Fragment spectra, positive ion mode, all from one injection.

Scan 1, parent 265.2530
INTENSE (above 30% of base peak): 69.0703 [C5H9+] 81.0702 [C6H9+] 83.0858 [C6H11+] 95.0857 [C7H11+] 97.1014 [C7H13+] 121.1016 [C9H13+] 122.0717 135.1173 [C10H15+] 247.2424 [C18H31+ (loss of H2O)] 265.2531 [C18H33O+ precursor]
Ion formula C18H33O+; adduct and structure open. RT = 5.9 min

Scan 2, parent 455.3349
INTENSE (above 30% of base peak): 115.0370 [C3H8NaO3+] 455.3354 [C24H48NaO6+ precursor] | FAINT (below 10%): 69.0703 [C5H9+] 81.0702 [C6H9+] 95.0857 [C7H11+] 109.1015 [C8H13+] 121.1016 [C9H13+] 345.2379 346.2422 415.3211
C24H48NaO6+; most likely C24H48O6 as [M+Na]+. No structure assigned. Class: Fatty Acyls. A better scan would help confirm this. RT = 5.9 min

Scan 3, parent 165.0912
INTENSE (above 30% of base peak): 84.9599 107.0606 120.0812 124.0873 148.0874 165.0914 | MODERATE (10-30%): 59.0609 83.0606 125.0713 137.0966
Precursor loses CO to 137.0966. Low-mass fragments fit 148.0874 C8H10N3+, 137.0966 C9H13O+, 125.0713 C6H9N2O+, 124.0873 C6H10N3+, 120.0812 C8H10N+, 107.0606 C6H7N2+, 59.0609 C2H7N2+. No confident formula. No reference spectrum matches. RT = 6.0 min

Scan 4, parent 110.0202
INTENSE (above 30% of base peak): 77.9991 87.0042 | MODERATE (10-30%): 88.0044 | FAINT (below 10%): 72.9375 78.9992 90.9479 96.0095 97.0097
Probably not a sample metabolite as such: magnesium adduct ion, MgC2H4N3O+. A better scan would help confirm this. RT = 6.0 min

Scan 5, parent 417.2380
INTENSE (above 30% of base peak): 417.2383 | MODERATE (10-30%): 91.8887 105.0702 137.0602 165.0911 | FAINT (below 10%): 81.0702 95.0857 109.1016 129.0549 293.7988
Low-mass fragments fit 137.0602 C8H9O2+, 129.0549 C6H9O3+, 109.1016 C8H13+, 105.0702 C8H9+, 95.0857 C7H11+, 81.0702 C6H9+. No confident formula. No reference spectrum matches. RT = 6.0 min

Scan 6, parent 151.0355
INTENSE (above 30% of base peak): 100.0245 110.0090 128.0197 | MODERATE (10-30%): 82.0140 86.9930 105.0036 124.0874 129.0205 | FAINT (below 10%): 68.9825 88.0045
Probably not a sample metabolite as such: magnesium adduct ion, MgC5H7N2O2+. RT = 6.0 min

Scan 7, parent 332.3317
INTENSE (above 30% of base peak): 91.0543 [C7H7+] 332.3315 [C23H42N+ precursor] | MODERATE (10-30%): 58.0657 [C3H8N+] 119.0861 [C9H11+] 240.2688 [C16H34N+ (loss of C7H8)] | FAINT (below 10%): 81.0701 [C6H9+] 95.0858 [C7H11+] 109.1015 [C8H13+] 114.8672 155.1993
Likely Benzyl-dimethyl-tetradecylammonium, CCCCCCCCCCCCCC[N+](C)(C)Cc1ccccc1 or a close isomer (C23H42N, [M]+). Class: Benzene and substituted derivatives. RT = 6.1 min.
Possible structures for C23H42N [M]+ (probability): 0.87 Benzyl-dimethyl-tetradecylammonium, CCCCCCCCCCCCCC[N+](C)(C)Cc1ccccc1; 0.13 none of these

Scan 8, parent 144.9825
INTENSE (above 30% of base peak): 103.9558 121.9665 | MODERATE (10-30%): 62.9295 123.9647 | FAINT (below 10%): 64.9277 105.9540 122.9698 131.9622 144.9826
Likely inorganic or metal-containing ion. RT = 6.1 min

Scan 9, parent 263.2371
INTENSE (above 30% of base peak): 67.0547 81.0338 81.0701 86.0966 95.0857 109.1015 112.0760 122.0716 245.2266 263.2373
Precursor loses H2O to 245.2266. Low-mass fragments fit 109.1015 C8H13+, 95.0857 C7H11+, 81.0701 C6H9+, 81.0338 C5H5O+, 67.0547 C5H7+. No confident formula. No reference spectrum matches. RT = 6.1 min

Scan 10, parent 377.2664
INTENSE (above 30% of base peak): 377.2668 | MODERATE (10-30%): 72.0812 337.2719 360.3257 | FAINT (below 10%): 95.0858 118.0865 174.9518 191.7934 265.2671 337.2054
Low-mass fragments fit 118.0865 C5H12NO2+, 95.0858 C7H11+, 72.0812 C4H10N+. No confident formula. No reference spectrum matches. RT = 6.1 min

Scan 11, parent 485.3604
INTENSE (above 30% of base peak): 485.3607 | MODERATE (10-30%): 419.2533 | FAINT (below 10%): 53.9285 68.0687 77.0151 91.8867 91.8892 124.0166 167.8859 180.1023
Ion formula probably C29H50NaO4+. Another ion of the same compound would help confirm this. RT = 6.1 min

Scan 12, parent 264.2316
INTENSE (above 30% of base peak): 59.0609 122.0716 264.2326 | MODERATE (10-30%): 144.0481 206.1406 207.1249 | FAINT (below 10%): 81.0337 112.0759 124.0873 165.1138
Low-mass fragments fit 112.0759 C6H10NO+, 81.0337 C5H5O+, 59.0609 C2H7N2+. No confident formula. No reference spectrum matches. RT = 6.1 min

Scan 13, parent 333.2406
INTENSE (above 30% of base peak): 91.0544 [C7H7+] 333.2405 [C19H34NaO3+ precursor] | MODERATE (10-30%): 58.0657 240.2689 | FAINT (below 10%): 84.9219 92.0579 99.8720 128.9536 129.9934 163.1470
Ion formula probably C19H34NaO3+. A better scan would help confirm this. RT = 6.1 min

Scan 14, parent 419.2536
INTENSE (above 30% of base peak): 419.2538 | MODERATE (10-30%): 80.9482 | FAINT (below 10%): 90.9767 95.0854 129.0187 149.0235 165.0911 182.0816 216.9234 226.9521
Low-mass fragments fit 129.0187 C5H5O4+, 95.0854 C7H11+. No confident formula. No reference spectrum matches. RT = 6.2 min

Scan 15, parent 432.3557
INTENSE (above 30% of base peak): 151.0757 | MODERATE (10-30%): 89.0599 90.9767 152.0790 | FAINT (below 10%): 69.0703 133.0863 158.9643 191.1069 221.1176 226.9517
Low-mass fragments fit 133.0863 C6H13O3+, 89.0599 C4H9O2+, 69.0703 C5H9+. No confident formula. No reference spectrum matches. RT = 6.2 min

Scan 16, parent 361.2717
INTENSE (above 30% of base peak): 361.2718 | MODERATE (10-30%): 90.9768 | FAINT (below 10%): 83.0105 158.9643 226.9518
Ion formula C21H38NaO3+; adduct and structure open. Another ion of the same compound would help confirm this. RT = 6.2 min

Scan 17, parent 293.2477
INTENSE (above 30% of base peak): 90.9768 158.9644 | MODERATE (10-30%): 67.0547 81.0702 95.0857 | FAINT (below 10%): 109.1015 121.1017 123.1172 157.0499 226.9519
Ion formula C19H33O2+; adduct and structure open. Much of the strong signal is not assigned to this ion. RT = 6.2 min

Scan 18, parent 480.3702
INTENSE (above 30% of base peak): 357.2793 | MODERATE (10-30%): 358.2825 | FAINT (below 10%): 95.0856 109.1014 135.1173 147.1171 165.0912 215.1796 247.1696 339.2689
Ion formula probably C28H50NO5+. Much of the strong signal is not assigned to this ion. RT = 6.2 min

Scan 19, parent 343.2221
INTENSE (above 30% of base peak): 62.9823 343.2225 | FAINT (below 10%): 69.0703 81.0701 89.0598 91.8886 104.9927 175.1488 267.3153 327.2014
Low-mass fragments fit 89.0598 C4H9O2+, 81.0701 C6H9+, 69.0703 C5H9+. No confident formula. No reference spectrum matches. RT = 6.2 min

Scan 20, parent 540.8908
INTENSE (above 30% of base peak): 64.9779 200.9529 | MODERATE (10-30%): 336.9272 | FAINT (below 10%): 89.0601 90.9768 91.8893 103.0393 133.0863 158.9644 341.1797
Likely inorganic or metal-containing ion. RT = 6.2 min

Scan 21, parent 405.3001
INTENSE (above 30% of base peak): 151.0757 [C9H11O2+] | MODERATE (10-30%): 191.1073 [C12H15O2+] | FAINT (below 10%): 64.9778 152.0789 177.0916 [C11H13O2+] 192.1102 200.9532 205.1230 [C13H17O2+] 387.2892 405.2961 [C25H41O4+ precursor]
Likely 11'-Carboxy-gamma-chromanol, Cc1c(O)cc2c(c1C)OC(C)(CCCC(C)CCCC(C)CCC(=O)O)CC2 or a close isomer (C25H40O4, [M+H]+). Class: Prenol lipids. RT = 6.2 min.
Possible structures for C25H40O4 [M+H]+ (probability): 0.70 11'-Carboxy-gamma-chromanol, Cc1c(O)cc2c(c1C)OC(C)(CCCC(C)CCCC(C)CCC(=O)O)CC2; 0.30 none of these

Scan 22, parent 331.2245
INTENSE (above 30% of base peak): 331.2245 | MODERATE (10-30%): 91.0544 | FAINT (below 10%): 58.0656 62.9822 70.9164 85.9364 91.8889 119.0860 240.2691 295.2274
Ion formula C19H32NaO3+; adduct and structure open. Another ion of the same compound would help confirm this. RT = 6.3 min

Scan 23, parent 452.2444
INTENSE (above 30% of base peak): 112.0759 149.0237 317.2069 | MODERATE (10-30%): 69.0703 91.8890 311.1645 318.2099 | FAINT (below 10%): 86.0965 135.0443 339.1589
Low-mass fragments fit 112.0759 C6H10NO+, 86.0965 C5H12N+, 69.0703 C5H9+. No confident formula. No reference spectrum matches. RT = 6.3 min

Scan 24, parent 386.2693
INTENSE (above 30% of base peak): 135.0445 [C8H7O2+] 313.1803 [C20H25O3+ (loss of C4H11N)] | MODERATE (10-30%): 86.0966 [C5H12N+] 161.0600 [C10H9O2+] 386.2690 [C24H36NO3+ precursor] | FAINT (below 10%): 57.0704 [C4H9+] 74.0968 [C4H12N+] 95.0854 [C7H11+] 136.0479 314.1834
[M+H]+ of C24H35NO3; a weak lead is CC(C)CNC(=O)C=CCCCCCCCCC=Cc1ccc2c(c1)OCO2 or something close to it. Class: Benzodioxoles. RT = 6.3 min.
Possible structures for C24H35NO3 [M+H]+ (probability): 0.54 CC(C)CNC(=O)C=CCCCCCCCCC=Cc1ccc2c(c1)OCO2; 0.46 none of these

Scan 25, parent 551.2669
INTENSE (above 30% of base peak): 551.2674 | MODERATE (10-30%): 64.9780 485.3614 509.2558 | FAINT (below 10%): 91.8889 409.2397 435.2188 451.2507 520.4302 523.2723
Precursor loses CO to 523.2723, C2H2O to 509.2558. No confident formula. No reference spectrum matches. RT = 6.4 min

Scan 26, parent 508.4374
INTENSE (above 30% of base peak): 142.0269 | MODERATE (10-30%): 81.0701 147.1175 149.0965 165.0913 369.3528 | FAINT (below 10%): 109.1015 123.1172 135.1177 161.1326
Low-mass fragments fit 161.1326 C12H17+, 149.0965 C10H13O+, 147.1175 C11H15+, 135.1177 C10H15+, 123.1172 C9H15+, 109.1015 C8H13+, 81.0701 C6H9+. No confident formula. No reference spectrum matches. RT = 6.4 min

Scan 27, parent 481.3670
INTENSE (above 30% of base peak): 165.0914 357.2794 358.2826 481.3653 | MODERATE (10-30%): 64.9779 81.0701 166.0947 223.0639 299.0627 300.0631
Likely siloxane background ion. A better scan would help confirm this. RT = 6.4 min

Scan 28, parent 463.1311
INTENSE (above 30% of base peak): 165.0914 [C10H13O2+] 223.0638 | MODERATE (10-30%): 91.8873 149.0966 [C10H13O+] 166.0951 167.0556 205.1235 225.0433 299.0624 [C16H9F2N2O2+] 300.0623
Ion formula C23H22F3N2O3S+; adduct and structure open. A better scan would help confirm this. RT = 6.4 min

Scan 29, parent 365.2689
INTENSE (above 30% of base peak): 263.2009 [C17H27O2+] 306.2796 | MODERATE (10-30%): 57.0706 [C4H9+] 264.2044 365.2670 [C22H37O4+ precursor] | FAINT (below 10%): 81.0702 [C6H9+] 85.0652 [C5H9O+] 90.9770 95.0859 [C7H11+] 264.2691
C22H37O4+; most likely C22H36O4 as [M+H]+. No structure assigned. RT = 6.4 min

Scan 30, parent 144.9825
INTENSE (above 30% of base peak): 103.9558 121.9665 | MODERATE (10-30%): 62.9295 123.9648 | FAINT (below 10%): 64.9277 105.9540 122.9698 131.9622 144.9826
Likely inorganic or metal-containing ion. RT = 6.4 min

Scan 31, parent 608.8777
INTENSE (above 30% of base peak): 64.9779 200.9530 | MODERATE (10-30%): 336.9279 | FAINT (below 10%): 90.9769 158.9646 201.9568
Likely inorganic or metal-containing ion. RT = 6.4 min

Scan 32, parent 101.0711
INTENSE (above 30% of base peak): 59.0609 [C2H7N2+ (loss of C2H2O)] | MODERATE (10-30%): 60.0449 [C2H6NO+ (loss of C2H3N)] | FAINT (below 10%): 60.0643 101.0712 [C4H9N2O+ precursor]
C4H9N2O+; most likely C4H8N2O as [M+H]+. No structure assigned. Class: Carboxylic acids and derivatives. RT = 6.4 min.
Possible structures for C4H8N2O [M+H]+ (probability): 0.20 N-(1-aminoethylidene)acetamide, CC(=O)N=C(C)N; 0.05 N-(methyliminomethyl)acetamide, CN=CNC(C)=O; 0.75 none of these

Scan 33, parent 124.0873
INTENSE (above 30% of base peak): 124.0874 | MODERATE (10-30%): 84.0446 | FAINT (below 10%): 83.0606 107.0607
Ion formula C6H10N3+; adduct and structure open. RT = 6.4 min

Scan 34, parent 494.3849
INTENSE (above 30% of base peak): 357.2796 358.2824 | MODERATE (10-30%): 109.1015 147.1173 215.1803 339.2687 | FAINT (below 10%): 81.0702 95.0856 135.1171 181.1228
C29H52NO5+; most likely C29H48O5 as [M+NH4]+. No structure assigned. Much of the strong signal is not assigned to this ion. RT = 6.4 min

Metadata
Species: Homo sapiens
Instrument: Q Exactive
Sample: material form: aqueous; extract: methanol-water (1:1); material: feces; treatment: vegan diet; method: Q Exactive, C18 reverse phase, positive mode
Title: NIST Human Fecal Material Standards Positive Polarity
